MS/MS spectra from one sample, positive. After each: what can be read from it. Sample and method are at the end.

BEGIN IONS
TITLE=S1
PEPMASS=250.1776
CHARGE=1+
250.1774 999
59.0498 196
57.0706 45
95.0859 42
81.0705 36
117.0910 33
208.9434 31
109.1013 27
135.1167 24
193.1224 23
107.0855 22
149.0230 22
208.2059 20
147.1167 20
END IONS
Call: C13H25NNaO2+; most likely C13H25NO2 as [M+Na]+. No structure assigned. Another ion of the same compound would help confirm this. (p = 0.80). Elutes at 6.2 min.
Peak formulas, by exact mass: m/z 250.1774 precursor | m/z 147.1167 C11H15+ | m/z 135.1167 C10H15+ | m/z 117.0910 C6H13O2+ | m/z 109.1013 C8H13+ | m/z 107.0855 C8H11+ | m/z 95.0859 C7H11+ | m/z 81.0705 C6H9+ | m/z 59.0498 C3H7O+ | m/z 57.0706 C4H9+

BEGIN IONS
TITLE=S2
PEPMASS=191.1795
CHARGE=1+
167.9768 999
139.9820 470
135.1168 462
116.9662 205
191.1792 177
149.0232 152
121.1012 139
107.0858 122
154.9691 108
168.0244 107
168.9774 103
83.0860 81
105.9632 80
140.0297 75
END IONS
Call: Ion formula probably C14H23+. Possibly formed in the source. Much of the strong signal is not assigned to this ion. Elutes at 6.2 min.

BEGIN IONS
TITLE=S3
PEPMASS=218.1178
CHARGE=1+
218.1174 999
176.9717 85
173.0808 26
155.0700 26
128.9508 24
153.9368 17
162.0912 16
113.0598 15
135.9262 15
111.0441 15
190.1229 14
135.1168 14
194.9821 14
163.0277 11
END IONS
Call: Losses from the precursor: CO to 190.1229. Low-mass fragments fit 135.1168 C10H15+, 113.0598 C6H9O2+, 111.0441 C6H7O2+. No confident formula. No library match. Elutes at 6.2 min.

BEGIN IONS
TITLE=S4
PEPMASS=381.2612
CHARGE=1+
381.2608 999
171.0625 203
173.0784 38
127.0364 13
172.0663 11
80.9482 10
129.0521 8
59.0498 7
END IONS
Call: Ion formula probably C20H38NaO5+. (p = 0.67). Elutes at 6.2 min.
Peak formulas, by exact mass: m/z 381.2608 precursor | m/z 173.0784 C6H14NaO4+ | m/z 171.0625 C6H12NaO4+ | m/z 127.0364 C4H8NaO3+

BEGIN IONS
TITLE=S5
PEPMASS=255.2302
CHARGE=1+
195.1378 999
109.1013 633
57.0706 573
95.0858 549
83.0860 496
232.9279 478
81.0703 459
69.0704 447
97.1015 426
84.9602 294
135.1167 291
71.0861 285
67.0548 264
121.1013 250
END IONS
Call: Ion formula C16H31O2+; adduct and structure open. Class: Fatty Acyls. (p = 1.00). Elutes at 6.2 min.
Peak formulas, by exact mass: m/z 135.1167 C10H15+ | m/z 121.1013 C9H13+ | m/z 109.1013 C8H13+ | m/z 97.1015 C7H13+ | m/z 95.0858 C7H11+ | m/z 83.0860 C6H11+ | m/z 81.0703 C6H9+ | m/z 71.0861 C5H11+ | m/z 69.0704 C5H9+ | m/z 67.0548 C5H7+ | m/z 57.0706 C4H9+

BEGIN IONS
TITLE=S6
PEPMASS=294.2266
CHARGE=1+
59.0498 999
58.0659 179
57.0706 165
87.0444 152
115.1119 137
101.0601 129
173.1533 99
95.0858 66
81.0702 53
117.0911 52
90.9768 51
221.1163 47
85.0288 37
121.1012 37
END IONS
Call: C14H32NO5+; most likely C14H28O5 as [M+NH4]+. No structure assigned. (p = 0.82). Elutes at 6.2 min.
Peak formulas, by exact mass: m/z 173.1533 C10H21O2+ | m/z 117.0911 C6H13O2+ | m/z 115.1119 C7H15O+ | m/z 101.0601 C5H9O2+ | m/z 95.0858 C7H11+ | m/z 87.0444 C4H7O2+ | m/z 81.0702 C6H9+ | m/z 59.0498 C3H7O+ | m/z 57.0706 C4H9+

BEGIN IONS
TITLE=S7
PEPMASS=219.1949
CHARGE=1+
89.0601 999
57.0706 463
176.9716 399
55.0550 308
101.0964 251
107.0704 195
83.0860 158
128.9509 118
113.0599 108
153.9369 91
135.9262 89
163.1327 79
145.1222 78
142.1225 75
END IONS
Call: [M+H]+ of C12H26O3; best candidate, uncertain: 1-[2-(2-butoxyethoxy)ethoxy]butane, CCCCOCCOCCOCCCC. Class: Organooxygen compounds. (p = 0.69). Elutes at 6.3 min.
Chance of each structure for C12H26O3 [M+H]+: 1-[2-(2-butoxyethoxy)ethoxy]butane, CCCCOCCOCCOCCCC, p=69% | none of these, p=31%
Peak formulas, by exact mass: m/z 163.1327 C8H19O3+ | m/z 145.1222 C8H17O2+ | m/z 107.0704 C4H11O3+ | m/z 101.0964 C6H13O+ | m/z 83.0860 C6H11+ | m/z 57.0706 C4H9+ | m/z 55.0550 C4H7+

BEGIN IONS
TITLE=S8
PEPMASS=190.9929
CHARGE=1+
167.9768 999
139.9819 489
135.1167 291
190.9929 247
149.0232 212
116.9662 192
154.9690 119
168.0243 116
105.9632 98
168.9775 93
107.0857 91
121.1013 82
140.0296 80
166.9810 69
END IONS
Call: No confident formula. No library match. Elutes at 6.3 min.

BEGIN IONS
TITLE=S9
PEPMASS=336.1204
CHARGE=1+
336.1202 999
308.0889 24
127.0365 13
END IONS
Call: Ion formula probably C18H19NNaO4+. This scan alone may not settle the call. (p = 0.85). Elutes at 6.3 min.
Chance of each structure for C18H19NO4 [M+Na]+: CCOC(=O)c1c(-c2ccccc2)c(C(C)=O)c(=O)n(C)c1C, p=5% | diethyl 2-[(naphthalen-1-ylamino)methylidene]propanedioate, CCOC(=O)C(=CNc1cccc2ccccc12)C(=O)OCC, p=4% | CCOC(=O)c1ncc2c(c1COC)-c1cc(OC)ccc1C2, p=3% | none of these, p=88%
Peak formulas, by exact mass: m/z 336.1202 precursor | m/z 308.0889 C16H15NNaO4+ | m/z 127.0365 C4H8NaO3+

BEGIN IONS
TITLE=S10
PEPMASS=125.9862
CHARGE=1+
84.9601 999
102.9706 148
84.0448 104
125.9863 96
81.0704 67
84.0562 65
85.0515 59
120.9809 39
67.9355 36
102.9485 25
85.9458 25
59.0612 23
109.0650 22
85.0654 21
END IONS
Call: Reads as calcium adduct ion (CaC3H4NO2+). (p = 0.65). Elutes at 6.4 min.

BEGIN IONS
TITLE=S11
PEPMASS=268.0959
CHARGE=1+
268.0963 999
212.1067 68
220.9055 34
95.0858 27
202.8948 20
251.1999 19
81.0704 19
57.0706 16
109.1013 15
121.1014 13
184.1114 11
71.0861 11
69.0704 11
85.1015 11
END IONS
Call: Ion formula C16H14NO3+; adduct and structure open. This scan alone may not settle the call. Elutes at 6.4 min.

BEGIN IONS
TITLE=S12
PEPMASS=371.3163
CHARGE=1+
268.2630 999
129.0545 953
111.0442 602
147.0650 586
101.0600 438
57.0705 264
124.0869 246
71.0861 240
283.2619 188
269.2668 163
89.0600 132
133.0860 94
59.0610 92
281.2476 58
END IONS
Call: Ion formula C22H43O4+; adduct and structure open. Class: Fatty Acyls. (p = 1.00). Elutes at 6.4 min.
Peak formulas, by exact mass: m/z 281.2476 C18H33O2+ | m/z 147.0650 C6H11O4+ | m/z 129.0545 C6H9O3+ | m/z 111.0442 C6H7O2+ | m/z 101.0600 C5H9O2+ | m/z 71.0861 C5H11+ | m/z 57.0705 C4H9+

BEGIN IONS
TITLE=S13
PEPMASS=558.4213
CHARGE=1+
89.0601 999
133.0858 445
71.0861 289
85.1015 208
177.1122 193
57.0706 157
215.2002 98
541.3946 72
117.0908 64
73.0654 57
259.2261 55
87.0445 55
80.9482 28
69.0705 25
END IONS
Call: [M+NH4]+ of C27H56O10; best candidate, uncertain: CCCCCCCCCOCCOCCOCCOCCOCCOCCOCCOCCOCCO. Class: Organooxygen compounds. (p = 0.54). Elutes at 6.4 min.
Chance of each structure for C27H56O10 [M+NH4]+: CCCCCCCCCOCCOCCOCCOCCOCCOCCOCCOCCOCCO, p=54% | none of these, p=46%
Peak formulas, by exact mass: m/z 541.3946 C27H57O10+ | m/z 259.2261 C15H31O3+ | m/z 215.2002 C13H27O2+ | m/z 177.1122 C8H17O4+ | m/z 133.0858 C6H13O3+ | m/z 117.0908 C6H13O2+ | m/z 89.0601 C4H9O2+ | m/z 87.0445 C4H7O2+ | m/z 85.1015 C6H13+ | m/z 73.0654 C4H9O+ | m/z 71.0861 C5H11+ | m/z 57.0706 C4H9+

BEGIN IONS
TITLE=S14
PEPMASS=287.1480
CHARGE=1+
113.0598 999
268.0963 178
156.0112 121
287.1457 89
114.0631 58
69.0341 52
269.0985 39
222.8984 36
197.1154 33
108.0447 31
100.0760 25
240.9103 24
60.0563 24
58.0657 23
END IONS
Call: Low-mass fragments fit 113.0598 C6H9O2+, 69.0341 C4H5O+. Candidate ion formulas, none certain: C14H23O6+ (score 0.27, explains 36%). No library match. Elutes at 6.5 min.

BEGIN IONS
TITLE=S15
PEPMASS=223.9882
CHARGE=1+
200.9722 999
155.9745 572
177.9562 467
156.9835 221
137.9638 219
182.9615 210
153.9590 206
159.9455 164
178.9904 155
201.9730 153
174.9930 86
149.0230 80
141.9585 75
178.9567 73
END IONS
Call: Likely inorganic or metal-containing ion. (p = 0.80). Elutes at 6.5 min.

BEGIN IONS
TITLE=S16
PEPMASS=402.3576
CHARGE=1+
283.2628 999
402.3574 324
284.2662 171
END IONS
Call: Likely 2-hexadecanoyloxyethyl-bis(2-hydroxyethyl)-methylazanium, CCCCCCCCCCCCCCCC(=O)OCC[N+](C)(CCO)CCO or a close isomer (C23H48NO4, [M]+). (p = 0.70). Elutes at 6.6 min.
Chance of each structure: 2-hexadecanoyloxyethyl-bis(2-hydroxyethyl)-methylazanium, CCCCCCCCCCCCCCCC(=O)OCC[N+](C)(CCO)CCO as [M]+, p=70% | 2-[2-[2-(methylamino)ethoxy]ethoxy]ethyl hexadecanoate, CCCCCCCCCCCCCCCC(=O)OCCOCCOCCNC as [M+H]+, p=5% | none of these, p=25%
Peak formulas, by exact mass: m/z 402.3574 precursor | m/z 283.2628 C18H35O2+

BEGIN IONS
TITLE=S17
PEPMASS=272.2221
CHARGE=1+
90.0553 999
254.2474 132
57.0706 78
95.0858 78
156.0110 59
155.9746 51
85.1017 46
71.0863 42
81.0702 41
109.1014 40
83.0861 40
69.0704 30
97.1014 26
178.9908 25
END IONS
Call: Tentatively the lipid FA 12:0 amide of alanine (C15H29NO3, [M+H]+). (p = 0.88). Elutes at 6.6 min.
Peak formulas, by exact mass: m/z 109.1014 C8H13+ | m/z 95.0858 C7H11+ | m/z 90.0553 C3H8NO2+ | m/z 85.1017 C6H13+ | m/z 81.0702 C6H9+ | m/z 71.0863 C5H11+ | m/z 57.0706 C4H9+

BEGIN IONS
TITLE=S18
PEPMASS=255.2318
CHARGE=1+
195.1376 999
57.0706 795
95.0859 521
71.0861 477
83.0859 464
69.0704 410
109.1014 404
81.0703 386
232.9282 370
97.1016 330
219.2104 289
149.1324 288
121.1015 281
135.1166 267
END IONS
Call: Ion formula C16H31O2+; adduct and structure open. Class: Fatty Acyls. (p = 1.00). Elutes at 6.6 min.
Peak formulas, by exact mass: m/z 219.2104 C16H27+ | m/z 135.1166 C10H15+ | m/z 121.1015 C9H13+ | m/z 109.1014 C8H13+ | m/z 97.1016 C7H13+ | m/z 95.0859 C7H11+ | m/z 83.0859 C6H11+ | m/z 81.0703 C6H9+ | m/z 71.0861 C5H11+ | m/z 69.0704 C5H9+ | m/z 57.0706 C4H9+

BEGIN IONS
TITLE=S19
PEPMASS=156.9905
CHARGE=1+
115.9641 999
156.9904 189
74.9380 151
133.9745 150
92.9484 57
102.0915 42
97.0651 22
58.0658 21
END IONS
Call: Likely inorganic or metal-containing ion. (p = 0.80). Elutes at 6.7 min.

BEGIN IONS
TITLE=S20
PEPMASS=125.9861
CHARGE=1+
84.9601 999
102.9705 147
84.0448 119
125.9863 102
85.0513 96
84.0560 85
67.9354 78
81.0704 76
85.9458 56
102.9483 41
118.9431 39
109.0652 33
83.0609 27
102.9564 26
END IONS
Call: Likely inorganic or metal-containing ion. (p = 0.80). Elutes at 6.8 min.

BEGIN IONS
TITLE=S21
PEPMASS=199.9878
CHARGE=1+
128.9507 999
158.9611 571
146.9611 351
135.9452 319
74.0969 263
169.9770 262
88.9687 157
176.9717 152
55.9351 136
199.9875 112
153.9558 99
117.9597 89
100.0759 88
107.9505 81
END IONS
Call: Likely inorganic or metal-containing ion. (p = 0.80). Elutes at 6.8 min.

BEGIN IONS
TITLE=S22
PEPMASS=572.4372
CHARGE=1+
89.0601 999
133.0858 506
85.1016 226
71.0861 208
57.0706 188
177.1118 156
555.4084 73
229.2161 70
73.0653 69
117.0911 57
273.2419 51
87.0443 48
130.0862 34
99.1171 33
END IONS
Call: Tentatively CCCCCCCCCCOCCOCCOCCOCCOCCOCCOCCOCCOCCO or a related isomer (C28H58O10, [M+NH4]+). Class: Organooxygen compounds. (p = 0.54). Elutes at 6.8 min.
Chance of each structure for C28H58O10 [M+NH4]+: CCCCCCCCCCOCCOCCOCCOCCOCCOCCOCCOCCOCCO, p=54% | CC(C)CCCCCCCOCCOCCOCCOCCOCCOCCOCCOCCOCCO, p=4% | none of these, p=42%
Peak formulas, by exact mass: m/z 273.2419 C16H33O3+ | m/z 229.2161 C14H29O2+ | m/z 177.1118 C8H17O4+ | m/z 133.0858 C6H13O3+ | m/z 117.0911 C6H13O2+ | m/z 89.0601 C4H9O2+ | m/z 87.0443 C4H7O2+ | m/z 85.1016 C6H13+ | m/z 73.0653 C4H9O+ | m/z 71.0861 C5H11+ | m/z 57.0706 C4H9+

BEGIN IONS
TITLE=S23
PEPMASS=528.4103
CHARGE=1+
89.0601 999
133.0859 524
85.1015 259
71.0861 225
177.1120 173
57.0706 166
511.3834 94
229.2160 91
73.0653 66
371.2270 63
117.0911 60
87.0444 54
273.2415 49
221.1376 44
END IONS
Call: Likely CCCCCCCCCCOCCOCCOCCOCCOCCOCCOCCOCCO or a close isomer (C26H54O9, [M+NH4]+). Class: Organooxygen compounds. (p = 0.71). Elutes at 6.8 min.
Chance of each structure for C26H54O9 [M+NH4]+: CCCCCCCCCCOCCOCCOCCOCCOCCOCCOCCOCCO, p=71% | none of these, p=29%
Peak formulas, by exact mass: m/z 511.3834 C26H55O9+ | m/z 371.2270 C16H35O9+ | m/z 229.2160 C14H29O2+ | m/z 177.1120 C8H17O4+ | m/z 133.0859 C6H13O3+ | m/z 117.0911 C6H13O2+ | m/z 89.0601 C4H9O2+ | m/z 87.0444 C4H7O2+ | m/z 85.1015 C6H13+ | m/z 73.0653 C4H9O+ | m/z 71.0861 C5H11+ | m/z 57.0706 C4H9+

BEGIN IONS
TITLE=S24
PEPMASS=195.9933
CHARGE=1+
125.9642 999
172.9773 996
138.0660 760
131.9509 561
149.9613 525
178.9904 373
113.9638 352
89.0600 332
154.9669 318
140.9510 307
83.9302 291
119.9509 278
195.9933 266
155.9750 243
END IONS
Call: Likely inorganic or metal-containing ion. (p = 0.80). Elutes at 6.8 min.

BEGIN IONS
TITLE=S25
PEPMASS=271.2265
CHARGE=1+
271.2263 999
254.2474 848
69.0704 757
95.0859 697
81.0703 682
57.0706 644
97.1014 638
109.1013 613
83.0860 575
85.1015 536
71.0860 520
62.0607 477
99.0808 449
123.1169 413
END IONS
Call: Ion formula C16H31O3+; adduct and structure open. (p = 0.94). Elutes at 6.9 min.
Peak formulas, by exact mass: m/z 271.2263 precursor | m/z 123.1169 C9H15+ | m/z 109.1013 C8H13+ | m/z 99.0808 C6H11O+ | m/z 97.1014 C7H13+ | m/z 95.0859 C7H11+ | m/z 85.1015 C6H13+ | m/z 83.0860 C6H11+ | m/z 81.0703 C6H9+ | m/z 71.0860 C5H11+ | m/z 69.0704 C5H9+ | m/z 57.0706 C4H9+

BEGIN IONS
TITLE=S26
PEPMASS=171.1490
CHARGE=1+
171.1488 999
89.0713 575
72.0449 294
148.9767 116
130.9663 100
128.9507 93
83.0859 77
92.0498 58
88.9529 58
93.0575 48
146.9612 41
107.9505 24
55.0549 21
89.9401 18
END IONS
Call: [M+H]+ of C9H18N2O; best candidate, uncertain: 3-Cyclohexyl-1,1-dimethylurea, CN(C)C(=O)NC1CCCCC1. (p = 0.52). Elutes at 6.9 min.
Chance of each structure for C9H18N2O [M+H]+: 3-Cyclohexyl-1,1-dimethylurea, CN(C)C(=O)NC1CCCCC1, p=52% | none of these, p=48%
Peak formulas, by exact mass: m/z 171.1488 precursor | m/z 92.0498 C6H6N+ | m/z 89.0713 C3H9N2O+ | m/z 83.0859 C6H11+ | m/z 72.0449 C3H6NO+

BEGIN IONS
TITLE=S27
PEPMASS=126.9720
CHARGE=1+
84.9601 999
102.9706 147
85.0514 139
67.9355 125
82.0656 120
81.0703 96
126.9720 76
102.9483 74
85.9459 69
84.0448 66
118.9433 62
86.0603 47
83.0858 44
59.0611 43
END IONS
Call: Likely inorganic or metal-containing ion. (p = 0.80). Elutes at 7.0 min.

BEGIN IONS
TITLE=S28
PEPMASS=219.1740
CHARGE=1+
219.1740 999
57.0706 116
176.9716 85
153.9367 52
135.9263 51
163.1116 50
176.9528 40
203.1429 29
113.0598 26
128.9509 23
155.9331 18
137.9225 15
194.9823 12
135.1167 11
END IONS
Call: Ion formula probably C15H23O+. Elutes at 7.0 min.

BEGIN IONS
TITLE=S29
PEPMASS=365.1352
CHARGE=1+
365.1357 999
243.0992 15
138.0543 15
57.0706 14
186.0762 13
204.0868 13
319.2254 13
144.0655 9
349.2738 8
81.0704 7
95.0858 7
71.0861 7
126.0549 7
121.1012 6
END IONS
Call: Ion formula C20H22NaO5+; adduct and structure open. This scan alone may not settle the call. Elutes at 7.0 min.

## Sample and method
Instrument: Q Exactive
Preparation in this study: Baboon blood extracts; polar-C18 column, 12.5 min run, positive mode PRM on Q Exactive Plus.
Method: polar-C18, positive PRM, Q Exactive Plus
Run type: standard
Data set: Massive UTEP BB Pos PRM 04192019
